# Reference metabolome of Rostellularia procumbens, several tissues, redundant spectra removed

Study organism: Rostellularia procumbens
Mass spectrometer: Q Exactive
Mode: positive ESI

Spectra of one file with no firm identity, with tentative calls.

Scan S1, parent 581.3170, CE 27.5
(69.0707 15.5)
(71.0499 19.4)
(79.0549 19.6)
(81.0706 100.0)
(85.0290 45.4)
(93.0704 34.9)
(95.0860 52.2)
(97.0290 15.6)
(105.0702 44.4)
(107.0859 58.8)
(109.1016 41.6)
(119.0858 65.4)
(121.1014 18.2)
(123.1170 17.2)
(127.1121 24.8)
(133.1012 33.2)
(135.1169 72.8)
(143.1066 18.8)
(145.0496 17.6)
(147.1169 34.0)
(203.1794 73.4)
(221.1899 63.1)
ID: Likely formula C27H48O13 ([M+H]+, ion C27H49O13+).
Fragment ions: 69.0707 C5H9+ | 71.0499 C4H7O+ | 79.0549 C6H7+ | 81.0706 C6H9+ | 85.0290 C4H5O2+ | 93.0704 C7H9+ | 95.0860 C7H11+ | 97.0290 C5H5O2+ | 105.0702 C8H9+ | 107.0859 C8H11+ | 109.1016 C8H13+ | 119.0858 C9H11+ | 121.1014 C9H13+ | 123.1170 C9H15+ | 127.1121 C8H15O+ | 133.1012 C10H13+ | 135.1169 C10H15+ | 143.1066 C8H15O2+ | 145.0496 C6H9O4+ | 147.1169 C11H15+ | 203.1794 C15H23+ | 221.1899 C15H25O+

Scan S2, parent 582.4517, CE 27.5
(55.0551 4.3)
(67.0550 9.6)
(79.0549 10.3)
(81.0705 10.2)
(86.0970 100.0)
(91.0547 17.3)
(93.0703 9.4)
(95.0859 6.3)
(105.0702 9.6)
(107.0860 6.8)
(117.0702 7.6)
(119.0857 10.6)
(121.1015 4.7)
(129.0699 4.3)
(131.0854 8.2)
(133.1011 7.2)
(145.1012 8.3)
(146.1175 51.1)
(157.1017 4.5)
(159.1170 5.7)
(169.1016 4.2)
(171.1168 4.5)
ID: Best ion formula, uncertain: C37H60NO4+.
Fragment ions: 55.0551 C4H7+ | 67.0550 C5H7+ | 79.0549 C6H7+ | 81.0705 C6H9+ | 86.0970 C5H12N+ | 91.0547 C7H7+ | 93.0703 C7H9+ | 95.0859 C7H11+ | 105.0702 C8H9+ | 107.0860 C8H11+ | 117.0702 C9H9+ | 119.0857 C9H11+ | 121.1015 C9H13+ | 129.0699 C10H9+ | 131.0854 C10H11+ | 133.1011 C10H13+ | 145.1012 C11H13+ | 146.1175 C7H16NO2+ | 157.1017 C12H13+ | 159.1170 C12H15+ | 169.1016 C13H13+ | 171.1168 C13H15+

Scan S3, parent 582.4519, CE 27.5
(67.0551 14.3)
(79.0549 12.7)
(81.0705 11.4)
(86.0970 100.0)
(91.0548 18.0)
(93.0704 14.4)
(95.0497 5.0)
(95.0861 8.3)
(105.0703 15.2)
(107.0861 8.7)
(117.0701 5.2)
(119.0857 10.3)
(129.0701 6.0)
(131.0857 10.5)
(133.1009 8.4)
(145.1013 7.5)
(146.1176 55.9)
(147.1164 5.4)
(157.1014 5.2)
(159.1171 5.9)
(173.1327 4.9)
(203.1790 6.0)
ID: Best ion formula, uncertain: C37H60NO4+.
Fragment ions: 67.0551 C5H7+ | 79.0549 C6H7+ | 81.0705 C6H9+ | 86.0970 C5H12N+ | 91.0548 C7H7+ | 93.0704 C7H9+ | 95.0497 C6H7O+ | 95.0861 C7H11+ | 105.0703 C8H9+ | 107.0861 C8H11+ | 117.0701 C9H9+ | 119.0857 C9H11+ | 129.0701 C10H9+ | 131.0857 C10H11+ | 133.1009 C10H13+ | 145.1013 C11H13+ | 146.1176 C7H16NO2+ | 147.1164 C11H15+ | 157.1014 C12H13+ | 159.1171 C12H15+ | 173.1327 C13H17+ | 203.1790 C15H23+

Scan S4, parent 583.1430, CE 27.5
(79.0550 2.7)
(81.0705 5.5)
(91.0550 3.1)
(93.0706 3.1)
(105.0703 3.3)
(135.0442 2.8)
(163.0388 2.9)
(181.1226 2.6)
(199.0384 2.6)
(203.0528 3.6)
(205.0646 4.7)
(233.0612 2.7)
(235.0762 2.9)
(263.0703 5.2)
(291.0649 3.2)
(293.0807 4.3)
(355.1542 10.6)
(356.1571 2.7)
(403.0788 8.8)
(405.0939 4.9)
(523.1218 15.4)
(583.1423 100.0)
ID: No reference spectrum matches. Formula: undetermined. Neutral losses: C2H4O2 to 523.1218, C6H12O6 to 403.0788. By mass alone: 105.0703 C8H9+.

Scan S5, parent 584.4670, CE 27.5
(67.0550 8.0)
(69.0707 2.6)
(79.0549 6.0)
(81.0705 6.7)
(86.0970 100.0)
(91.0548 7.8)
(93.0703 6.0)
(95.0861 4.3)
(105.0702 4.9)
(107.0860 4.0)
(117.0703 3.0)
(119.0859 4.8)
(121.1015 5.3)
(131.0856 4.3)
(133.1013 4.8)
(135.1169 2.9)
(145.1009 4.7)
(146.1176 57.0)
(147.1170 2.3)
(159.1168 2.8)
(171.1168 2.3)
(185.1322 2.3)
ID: Best ion formula, uncertain: C37H62NO4+.
Fragment ions: 67.0550 C5H7+ | 79.0549 C6H7+ | 81.0705 C6H9+ | 86.0970 C5H12N+ | 91.0548 C7H7+ | 93.0703 C7H9+ | 95.0861 C7H11+ | 105.0702 C8H9+ | 107.0860 C8H11+ | 119.0859 C9H11+ | 121.1015 C9H13+ | 131.0856 C10H11+ | 133.1013 C10H13+ | 145.1009 C11H13+ | 146.1176 C7H16NO2+

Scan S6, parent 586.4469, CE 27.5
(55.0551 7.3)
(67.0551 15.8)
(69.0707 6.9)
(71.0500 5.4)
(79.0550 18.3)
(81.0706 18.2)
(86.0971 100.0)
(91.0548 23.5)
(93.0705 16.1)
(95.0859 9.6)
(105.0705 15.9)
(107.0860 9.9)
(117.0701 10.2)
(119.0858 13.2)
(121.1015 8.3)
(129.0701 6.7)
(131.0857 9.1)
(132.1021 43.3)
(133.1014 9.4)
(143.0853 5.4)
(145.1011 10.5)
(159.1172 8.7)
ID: Best ion formula, uncertain: C36H60NO5+.
Fragment ions: 55.0551 C4H7+ | 67.0551 C5H7+ | 69.0707 C5H9+ | 71.0500 C4H7O+ | 79.0550 C6H7+ | 81.0706 C6H9+ | 86.0971 C5H12N+ | 91.0548 C7H7+ | 93.0705 C7H9+ | 95.0859 C7H11+ | 105.0705 C8H9+ | 107.0860 C8H11+ | 117.0701 C9H9+ | 119.0858 C9H11+ | 121.1015 C9H13+ | 129.0701 C10H9+ | 131.0857 C10H11+ | 132.1021 C6H14NO2+ | 133.1014 C10H13+ | 143.0853 C11H11+ | 145.1011 C11H13+ | 159.1172 C12H15+

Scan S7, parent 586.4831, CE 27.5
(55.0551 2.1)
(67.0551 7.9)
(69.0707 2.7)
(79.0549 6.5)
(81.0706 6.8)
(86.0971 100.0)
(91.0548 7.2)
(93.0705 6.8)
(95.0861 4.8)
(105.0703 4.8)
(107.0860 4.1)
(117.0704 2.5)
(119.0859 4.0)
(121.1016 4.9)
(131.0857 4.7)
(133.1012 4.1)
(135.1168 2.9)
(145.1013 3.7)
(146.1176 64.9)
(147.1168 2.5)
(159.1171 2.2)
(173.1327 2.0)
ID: Best ion formula, uncertain: C37H64NO4+.
Fragment ions: 67.0551 C5H7+ | 79.0549 C6H7+ | 81.0706 C6H9+ | 86.0971 C5H12N+ | 91.0548 C7H7+ | 93.0705 C7H9+ | 95.0861 C7H11+ | 105.0703 C8H9+ | 107.0860 C8H11+ | 119.0859 C9H11+ | 121.1016 C9H13+ | 131.0857 C10H11+ | 133.1012 C10H13+ | 146.1176 C7H16NO2+

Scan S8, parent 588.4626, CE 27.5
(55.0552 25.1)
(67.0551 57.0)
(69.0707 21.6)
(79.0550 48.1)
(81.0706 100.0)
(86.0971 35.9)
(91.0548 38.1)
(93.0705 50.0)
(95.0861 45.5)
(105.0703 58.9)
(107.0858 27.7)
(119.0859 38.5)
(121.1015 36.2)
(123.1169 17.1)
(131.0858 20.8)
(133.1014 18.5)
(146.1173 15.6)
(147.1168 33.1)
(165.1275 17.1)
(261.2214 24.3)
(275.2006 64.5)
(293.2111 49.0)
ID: Best ion formula, uncertain: C36H62NO5+.
Fragment ions: 55.0552 C4H7+ | 67.0551 C5H7+ | 69.0707 C5H9+ | 79.0550 C6H7+ | 81.0706 C6H9+ | 91.0548 C7H7+ | 93.0705 C7H9+ | 95.0861 C7H11+ | 105.0703 C8H9+ | 107.0858 C8H11+ | 119.0859 C9H11+ | 121.1015 C9H13+ | 123.1169 C9H15+ | 131.0858 C10H11+ | 133.1014 C10H13+ | 147.1168 C11H15+ | 165.1275 C11H17O+ | 261.2214 C18H29O+ | 275.2006 C18H27O2+ | 293.2111 C18H29O3+
